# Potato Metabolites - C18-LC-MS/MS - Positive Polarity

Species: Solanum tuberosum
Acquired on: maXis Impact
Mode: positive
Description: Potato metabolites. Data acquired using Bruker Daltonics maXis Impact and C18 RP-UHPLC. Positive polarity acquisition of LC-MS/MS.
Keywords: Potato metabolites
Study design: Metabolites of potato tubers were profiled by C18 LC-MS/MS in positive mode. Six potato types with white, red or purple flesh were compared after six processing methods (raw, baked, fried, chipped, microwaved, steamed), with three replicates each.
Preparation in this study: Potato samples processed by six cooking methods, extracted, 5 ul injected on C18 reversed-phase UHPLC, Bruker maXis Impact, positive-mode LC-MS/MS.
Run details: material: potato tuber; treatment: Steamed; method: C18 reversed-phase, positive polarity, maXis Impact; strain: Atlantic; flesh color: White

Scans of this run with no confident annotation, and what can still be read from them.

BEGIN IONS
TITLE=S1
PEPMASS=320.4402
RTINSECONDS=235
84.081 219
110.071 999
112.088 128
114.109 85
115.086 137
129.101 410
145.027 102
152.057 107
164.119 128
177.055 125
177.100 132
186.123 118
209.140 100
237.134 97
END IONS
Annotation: Low-mass fragments fit 115.086 C5H11N2O+, 110.071 C5H8N3+, 84.081 C5H10N+.

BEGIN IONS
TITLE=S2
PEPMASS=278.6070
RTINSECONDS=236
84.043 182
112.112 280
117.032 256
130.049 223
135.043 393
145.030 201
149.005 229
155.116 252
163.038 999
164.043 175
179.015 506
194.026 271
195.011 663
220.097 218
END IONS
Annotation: Unassigned.

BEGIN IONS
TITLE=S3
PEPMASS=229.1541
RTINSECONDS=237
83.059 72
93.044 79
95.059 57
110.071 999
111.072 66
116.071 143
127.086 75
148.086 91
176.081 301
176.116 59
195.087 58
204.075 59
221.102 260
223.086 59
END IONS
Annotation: Ion formula C11H21N2O3+; adduct and structure open. This scan alone may not settle the call.

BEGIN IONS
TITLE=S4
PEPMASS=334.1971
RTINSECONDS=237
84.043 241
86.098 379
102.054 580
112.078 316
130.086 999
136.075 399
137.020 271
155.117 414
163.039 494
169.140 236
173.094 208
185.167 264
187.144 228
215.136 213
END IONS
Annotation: Best ion formula, uncertain: C14H28N3O6+. This spectrum alone may not be enough to confirm it.
Fragment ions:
- m/z 84.043 C4H6NO+
- m/z 102.054 C4H8NO2+
- m/z 130.086 C6H12NO2+
- m/z 136.075 C8H10NO+ (loss of C6H18N2O5)
- m/z 155.117 C8H15N2O+ (loss of C6H13NO5)
- m/z 163.039 C9H7O3+ (loss of C5H21N3O3)
- m/z 173.094 C10H11N3+•
- m/z 187.144 C9H19N2O2+ (loss of C5H9NO4)
Chance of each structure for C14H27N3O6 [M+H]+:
- Thr-Thr-Leu, CC(C)CC(NC(=O)C(NC(=O)C(N)C(C)O)C(C)O)C(=O)O: 0.12
- Thr-Thr-Ile, CCC(C)C(NC(=O)C(NC(=O)C(N)C(C)O)C(C)O)C(=O)O: 0.04
- not listed: 0.84

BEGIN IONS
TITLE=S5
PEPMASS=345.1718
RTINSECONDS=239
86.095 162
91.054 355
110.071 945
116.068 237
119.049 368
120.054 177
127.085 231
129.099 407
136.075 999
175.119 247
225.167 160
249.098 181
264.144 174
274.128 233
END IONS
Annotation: Low-mass fragments fit 136.075 C8H10NO+, 110.071 C5H8N3+, 91.054 C7H7+, 86.095 C5H12N+.

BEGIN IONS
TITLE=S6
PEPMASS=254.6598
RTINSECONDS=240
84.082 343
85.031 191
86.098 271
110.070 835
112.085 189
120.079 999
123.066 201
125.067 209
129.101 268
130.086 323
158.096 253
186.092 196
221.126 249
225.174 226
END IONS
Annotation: Not annotated.

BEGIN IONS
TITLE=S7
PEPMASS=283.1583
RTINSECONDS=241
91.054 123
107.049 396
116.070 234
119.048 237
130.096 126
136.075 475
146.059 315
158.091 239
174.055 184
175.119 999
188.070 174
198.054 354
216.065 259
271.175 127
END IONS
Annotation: Low-mass fragments fit 130.096 C5H12N3O+, 91.054 C7H7+.

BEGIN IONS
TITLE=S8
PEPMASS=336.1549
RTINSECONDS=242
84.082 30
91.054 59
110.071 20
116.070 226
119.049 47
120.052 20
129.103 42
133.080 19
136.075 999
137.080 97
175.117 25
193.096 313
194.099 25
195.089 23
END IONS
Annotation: [M+H]+ of C16H21N3O5; a weak lead is Gly-Tyr-Pro, NCC(=O)NC(Cc1ccc(O)cc1)C(=O)N1CCCC1C(=O)O or something close to it. Class: Carboxylic acids and derivatives.
Fragment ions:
- m/z 91.054 C7H7+
- m/z 116.070 C5H10NO2+
- m/z 119.049 C8H7O+
- m/z 136.075 C8H10NO+
- m/z 193.096 C10H13N2O2+ (loss of C6H9NO3)
Chance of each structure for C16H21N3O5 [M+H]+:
- Gly-Tyr-Pro, NCC(=O)NC(Cc1ccc(O)cc1)C(=O)N1CCCC1C(=O)O: 0.43
- Tyr-Gly-Pro, NC(Cc1ccc(O)cc1)C(=O)NCC(=O)N1CCCC1C(=O)O: 0.05
- not listed: 0.52

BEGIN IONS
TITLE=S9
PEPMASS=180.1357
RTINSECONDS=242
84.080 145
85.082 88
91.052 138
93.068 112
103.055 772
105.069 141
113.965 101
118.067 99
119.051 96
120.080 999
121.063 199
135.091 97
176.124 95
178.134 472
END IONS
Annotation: Losses from the precursor: C3H9N to 121.063. Low-mass fragments fit 135.091 C8H11N2+, 105.069 C8H9+, 84.080 C5H10N+.

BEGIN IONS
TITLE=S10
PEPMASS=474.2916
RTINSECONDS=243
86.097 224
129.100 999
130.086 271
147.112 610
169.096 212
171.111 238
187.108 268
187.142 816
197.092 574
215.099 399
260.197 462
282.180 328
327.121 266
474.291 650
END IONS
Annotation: Best ion formula, uncertain: C21H40N5O7+.
Fragment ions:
- m/z 130.086 C6H12NO2+
- m/z 147.112 C6H15N2O2+
- m/z 169.096 C8H13N2O2+
- m/z 171.111 C8H15N2O2+
- m/z 187.108 C8H15N2O3+
- m/z 197.092 C9H13N2O3+
- m/z 215.099 C4H15N4O6+
- m/z 282.180 C14H24N3O3+ (loss of C7H16N2O4)
- m/z 474.291 C21H40N5O7+ precursor

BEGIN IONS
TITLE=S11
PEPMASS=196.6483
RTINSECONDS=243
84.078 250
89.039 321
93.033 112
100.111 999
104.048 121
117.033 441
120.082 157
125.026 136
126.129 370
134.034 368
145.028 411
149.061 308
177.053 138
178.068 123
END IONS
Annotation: Unknown.

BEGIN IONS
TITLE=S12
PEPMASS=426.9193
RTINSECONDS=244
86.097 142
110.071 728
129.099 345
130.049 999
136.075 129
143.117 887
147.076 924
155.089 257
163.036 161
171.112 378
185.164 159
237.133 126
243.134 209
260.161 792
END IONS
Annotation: Low-mass fragments fit 147.076 C5H11N2O3+, 130.049 C5H8NO3+, 86.097 C5H12N+.

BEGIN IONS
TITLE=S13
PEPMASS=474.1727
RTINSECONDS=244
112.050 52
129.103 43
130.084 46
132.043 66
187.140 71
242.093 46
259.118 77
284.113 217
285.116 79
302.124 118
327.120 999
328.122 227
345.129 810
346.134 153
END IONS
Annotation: [M+H]+ of C20H23N7O7, probably Folinic acid, Nc1nc(=O)c2c([nH]1)NCC(CNc1ccc(C(=O)NC(CCC(=O)O)C(=O)O)cc1)N2C=O. Class: Carboxylic acids and derivatives.
Fragment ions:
- m/z 112.050 C4H6N3O+
- m/z 132.043 C8H6NO+
- m/z 302.124 C14H16N5O3+ (loss of C6H8N2O4)
- m/z 345.129 C15H17N6O4+ (loss of C5H7NO3)
Chance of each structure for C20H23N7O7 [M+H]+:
- Folinic acid, Nc1nc(=O)c2c([nH]1)NCC(CNc1ccc(C(=O)NC(CCC(=O)O)C(=O)O)cc1)N2C=O: 0.73
- CN1C(=O)c2nc(N)nc(=O)n2CC1CNc1ccc(C(=O)NC(CCC(=O)O)C(=O)O)cc1: 0.05
- 10-Formyltetrahydrofolate, Nc1nc2c(c(=O)[nH]1)NC(CN(C=O)c1ccc(C(=O)NC(CCC(=O)O)C(=O)O)cc1)CN2: 0.03
- not listed: 0.19

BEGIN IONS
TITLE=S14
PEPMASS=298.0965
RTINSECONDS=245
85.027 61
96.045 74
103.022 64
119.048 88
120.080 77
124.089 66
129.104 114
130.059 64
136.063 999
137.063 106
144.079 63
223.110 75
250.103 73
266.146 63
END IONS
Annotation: Best ion formula, uncertain: C11H16N5O3S+.
Fragment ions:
- m/z 85.027 C4H5O2+
- m/z 96.045 C5H6NO+
- m/z 103.022 C4H7OS+ (loss of C7H9N5O2)
- m/z 119.048 C8H7O+ (loss of C3H9N5O2S)
- m/z 136.063 C7H8N2O+•
Chance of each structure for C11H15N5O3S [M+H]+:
- 5'-methylthioadenosine, CSCC1OC(n2cnc3c(N)ncnc32)C(O)C1O: 0.07
- CSC1C(O)C(CO)OC1n1cnc2c(N)ncnc21: 0.05
- not listed: 0.88

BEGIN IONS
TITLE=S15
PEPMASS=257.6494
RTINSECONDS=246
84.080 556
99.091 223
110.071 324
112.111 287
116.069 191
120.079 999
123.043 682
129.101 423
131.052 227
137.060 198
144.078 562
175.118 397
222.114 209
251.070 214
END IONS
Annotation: Unassigned.

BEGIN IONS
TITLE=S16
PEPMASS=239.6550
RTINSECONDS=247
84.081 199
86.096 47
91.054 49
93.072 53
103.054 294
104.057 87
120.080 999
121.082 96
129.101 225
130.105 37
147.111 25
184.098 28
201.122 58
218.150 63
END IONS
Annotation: Unassigned.

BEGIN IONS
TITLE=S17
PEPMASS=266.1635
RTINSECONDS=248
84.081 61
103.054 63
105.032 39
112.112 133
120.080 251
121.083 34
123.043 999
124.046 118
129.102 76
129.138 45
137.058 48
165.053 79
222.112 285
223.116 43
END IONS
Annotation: Low-mass fragments fit 112.112 C7H14N+, 103.054 C8H7+, 84.081 C5H10N+.

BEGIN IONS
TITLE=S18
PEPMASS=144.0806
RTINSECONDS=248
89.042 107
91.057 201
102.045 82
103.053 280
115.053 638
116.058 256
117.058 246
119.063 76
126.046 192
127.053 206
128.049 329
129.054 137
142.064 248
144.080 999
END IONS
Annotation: Ion formula C10H10N+; adduct and structure open. This scan alone may not settle the call.
Fragment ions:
- m/z 115.053 C9H7+ (loss of CH3N)
- m/z 117.058 C8H7N+•
- m/z 126.046 C10H6+•
- m/z 127.053 C10H7+ (loss of NH3)
- m/z 128.049 C9H6N+ (loss of CH4)
- m/z 144.080 C10H10N+ precursor

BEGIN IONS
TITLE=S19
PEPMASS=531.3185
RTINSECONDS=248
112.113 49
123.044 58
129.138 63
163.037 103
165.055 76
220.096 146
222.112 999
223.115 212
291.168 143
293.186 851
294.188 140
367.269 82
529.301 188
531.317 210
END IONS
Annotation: [M+H]+ of C28H42N4O6, probably Kukoamine A, O=C(CCc1ccc(O)c(O)c1)NCCCNCCCCNCCCNC(=O)CCc1ccc(O)c(O)c1. Class: Phenols.
Fragment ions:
- m/z 123.044 C7H7O2+
- m/z 129.138 C7H17N2+
- m/z 163.037 C7H5N3O2+•
- m/z 220.096 C12H14NO3+
- m/z 222.112 C12H16NO3+
- m/z 291.168 C16H23N2O3+
- m/z 293.186 C16H25N2O3+
- m/z 367.269 C19H35N4O3+ (loss of C9H8O3)
- m/z 531.317 C28H43N4O6+ precursor
Chance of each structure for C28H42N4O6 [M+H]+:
- Kukoamine A, O=C(CCc1ccc(O)c(O)c1)NCCCNCCCCNCCCNC(=O)CCc1ccc(O)c(O)c1: 0.72
- Kukoamine B, NCCCN(CCCCNCCCNC(=O)CCc1ccc(O)c(O)c1)C(=O)CCc1ccc(O)c(O)c1: 0.21
- Kukoamine C, NCCCN(CCCCN(CCCN)C(=O)CCc1ccc(O)c(O)c1)C(=O)CCc1ccc(O)c(O)c1: 0.03
- not listed: 0.04

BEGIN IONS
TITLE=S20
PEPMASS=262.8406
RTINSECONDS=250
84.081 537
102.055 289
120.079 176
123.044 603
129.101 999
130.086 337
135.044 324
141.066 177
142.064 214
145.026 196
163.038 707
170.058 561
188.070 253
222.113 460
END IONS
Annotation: No annotation.

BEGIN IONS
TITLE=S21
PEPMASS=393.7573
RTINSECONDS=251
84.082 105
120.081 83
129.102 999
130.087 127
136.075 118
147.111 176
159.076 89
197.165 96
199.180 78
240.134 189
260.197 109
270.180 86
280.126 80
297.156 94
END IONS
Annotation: Low-mass fragments fit 159.076 C6H11N2O3+.

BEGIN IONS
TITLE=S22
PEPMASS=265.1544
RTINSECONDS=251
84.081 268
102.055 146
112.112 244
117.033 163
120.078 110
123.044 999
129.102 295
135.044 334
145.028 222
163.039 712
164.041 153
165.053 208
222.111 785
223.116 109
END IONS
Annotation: Likely formula C14H20N2O3 ([M+H]+, ion C14H21N2O3+).
Fragment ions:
- m/z 84.081 C5H10N+ (loss of C9H11NO3)
- m/z 102.055 C4H8NO2+ (loss of C10H13NO)
- m/z 112.112 C7H14N+ (loss of C7H7NO3)
- m/z 117.033 C8H5O+ (loss of C6H16N2O2)
- m/z 123.044 C7H7O2+ (loss of C7H14N2O)
- m/z 135.044 C8H7O2+ (loss of C6H14N2O)
- m/z 145.028 C9H5O2+ (loss of C5H16N2O)
- m/z 163.039 C9H7O3+ (loss of C5H14N2)
- m/z 165.053 C9H9O3+ (loss of C5H12N2)
- m/z 222.111 C12H16NO3+ (loss of C2H5N)
Chance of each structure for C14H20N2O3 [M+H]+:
- N-(5-aminopentyl)-3-(3,4-dihydroxyphenyl)prop-2-enamide, NCCCCCNC(=O)C=Cc1ccc(O)c(O)c1 (in silico): 0.15
- not listed: 0.85

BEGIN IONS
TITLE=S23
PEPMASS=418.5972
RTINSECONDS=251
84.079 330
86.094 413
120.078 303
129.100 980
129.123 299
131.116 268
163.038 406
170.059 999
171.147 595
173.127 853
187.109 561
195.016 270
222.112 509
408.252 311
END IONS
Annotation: No confident match or formula.

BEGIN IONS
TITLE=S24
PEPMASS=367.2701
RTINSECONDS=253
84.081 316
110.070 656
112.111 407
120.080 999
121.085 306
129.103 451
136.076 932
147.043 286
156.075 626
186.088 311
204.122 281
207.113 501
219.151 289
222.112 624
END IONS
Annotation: Best ion formula, uncertain: C19H35N4O3+. This scan alone may not settle the call.
Fragment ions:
- m/z 84.081 C5H10N+
- m/z 110.070 C5H8N3+
- m/z 112.111 C7H14N+
- m/z 147.043 C9H7O2+
- m/z 207.113 C11H15N2O2+ (loss of C8H20N2O)
- m/z 222.112 C12H16NO3+ (loss of C7H19N3)
Chance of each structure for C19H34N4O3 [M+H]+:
- NCCCNCCCCNCCCNC(=O)CCc1ccc(O)c(O)c1: 0.25
- not listed: 0.75

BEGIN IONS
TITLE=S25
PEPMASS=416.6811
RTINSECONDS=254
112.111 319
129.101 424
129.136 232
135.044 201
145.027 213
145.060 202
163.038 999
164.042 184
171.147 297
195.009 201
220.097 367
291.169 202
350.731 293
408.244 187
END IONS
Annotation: Low-mass fragments fit 145.060 C5H9N2O3+, 112.111 C7H14N+.

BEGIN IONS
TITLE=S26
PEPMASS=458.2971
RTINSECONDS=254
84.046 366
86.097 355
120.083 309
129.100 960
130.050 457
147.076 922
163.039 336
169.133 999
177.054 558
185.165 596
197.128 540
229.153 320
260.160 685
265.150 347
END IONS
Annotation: Best ion formula, uncertain: C21H40N5O6+.
Fragment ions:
- m/z 86.097 C5H12N+
- m/z 130.050 C5H8NO3+
- m/z 147.076 C5H11N2O3+
- m/z 163.039 C9H7O3+
- m/z 169.133 C9H17N2O+
- m/z 177.054 C10H9O3+
- m/z 185.165 C10H21N2O+
- m/z 197.128 C10H17N2O2+
- m/z 265.150 C9H21N4O5+ (loss of C12H19NO)
Chance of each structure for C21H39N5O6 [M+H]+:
- CCC(C)C(NC(=O)C(NC(=O)C(N)C(C)C)C(C)C)C(=O)NC(CCC(N)=O)C(=O)O: 0.14
- CCC(C)C(NC(=O)C(NC(=O)C(NC(=O)CN)C(C)C)C(C)C)C(=O)NC(C)C(=O)O: 0.04
- not listed: 0.82

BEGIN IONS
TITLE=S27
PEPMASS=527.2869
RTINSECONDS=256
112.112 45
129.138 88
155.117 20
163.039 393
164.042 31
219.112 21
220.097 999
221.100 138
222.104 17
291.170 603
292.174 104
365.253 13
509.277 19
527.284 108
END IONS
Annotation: [M+H]+ of C28H38N4O6; best candidate, uncertain: O=C(C=Cc1ccc(O)c(O)c1)NCCCNCCCCNCCCNC(=O)C=Cc1ccc(O)c(O)c1. Class: Cinnamic acids and derivatives.
Fragment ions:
- m/z 112.112 C7H14N+
- m/z 129.138 C7H17N2+
- m/z 163.039 C9H7O3+
- m/z 220.097 C12H14NO3+
- m/z 291.170 C16H23N2O3+
- m/z 527.284 C28H39N4O6+ precursor
Chance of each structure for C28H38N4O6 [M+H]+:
- O=C(C=Cc1ccc(O)c(O)c1)NCCCNCCCCNCCCNC(=O)C=Cc1ccc(O)c(O)c1: 0.64
- NCCCNCCCCN(CCCNC(=O)C=Cc1ccc(O)c(O)c1)C(=O)C=Cc1ccc(O)c(O)c1: 0.04
- NCCCN(CCCCN(CCCN)C(=O)C=Cc1ccc(O)c(O)c1)C(=O)C=Cc1ccc(O)c(O)c1: 0.04
- not listed: 0.28

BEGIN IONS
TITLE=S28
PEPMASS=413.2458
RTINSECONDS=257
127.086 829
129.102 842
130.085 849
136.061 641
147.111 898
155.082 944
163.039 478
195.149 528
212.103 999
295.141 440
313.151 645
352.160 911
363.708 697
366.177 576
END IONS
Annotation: Unknown.

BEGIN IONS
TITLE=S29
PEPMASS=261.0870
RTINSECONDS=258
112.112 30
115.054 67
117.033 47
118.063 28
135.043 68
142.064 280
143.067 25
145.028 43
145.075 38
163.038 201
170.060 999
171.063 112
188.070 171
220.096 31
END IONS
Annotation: [M+H]+ of C13H12N2O4; best candidate, uncertain: O=C(O)C1Cc2c([nH]c3ccccc23)C(C(=O)O)N1.
Fragment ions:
- m/z 115.054 C9H7+ (loss of C4H6N2O4)
- m/z 117.033 C8H5O+ (loss of C5H8N2O3)
- m/z 135.043 C8H7O2+ (loss of C5H6N2O2)
- m/z 142.064 C10H8N+ (loss of C3H5NO4)
- m/z 145.028 C9H5O2+ (loss of C4H8N2O2)
- m/z 163.038 C9H7O3+ (loss of C4H6N2O)
- m/z 170.060 C11H8NO+ (loss of C2H5NO3)
- m/z 188.070 C11H10NO2+ (loss of C2H3NO2)
Chance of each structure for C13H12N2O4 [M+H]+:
- O=C(O)C1Cc2c([nH]c3ccccc23)C(C(=O)O)N1: 0.58
- not listed: 0.42
